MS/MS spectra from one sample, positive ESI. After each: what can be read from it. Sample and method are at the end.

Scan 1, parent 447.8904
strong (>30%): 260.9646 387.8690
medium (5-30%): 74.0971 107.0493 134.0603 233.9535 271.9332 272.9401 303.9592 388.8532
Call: Likely inorganic or metal-containing ion. Estimated probability 0.80. Observed at 208 s.

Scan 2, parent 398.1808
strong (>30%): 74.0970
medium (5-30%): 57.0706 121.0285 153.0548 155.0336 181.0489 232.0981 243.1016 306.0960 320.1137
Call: Best ion formula, uncertain: C19H28NO8+. Estimated probability 0.57. Observed at 211 s.
Peak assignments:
- 57.0706: C4H9+
- 121.0285: C7H5O2+
- 153.0548: C8H9O3+
- 155.0336: C7H7O4+
- 232.0981: C13H14NO3+
- 320.1137: C16H18NO6+ loss of C3H10O2

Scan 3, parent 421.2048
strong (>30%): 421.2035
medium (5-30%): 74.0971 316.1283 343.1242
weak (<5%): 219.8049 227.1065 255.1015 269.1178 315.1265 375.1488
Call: Best ion formula, uncertain: C17H34NaO10+. Another ion of the same compound would help confirm this. Observed at 215 s.

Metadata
Source given for the study: environmental samples
MS platform: Q Exactive HF
Preparation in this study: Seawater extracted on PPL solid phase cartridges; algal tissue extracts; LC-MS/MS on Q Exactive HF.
Material: seawater dissolved organic matter
Extract: PPL solid phase extraction
Water position: Mid_water
Setting: kelp forest site 1
Dataset: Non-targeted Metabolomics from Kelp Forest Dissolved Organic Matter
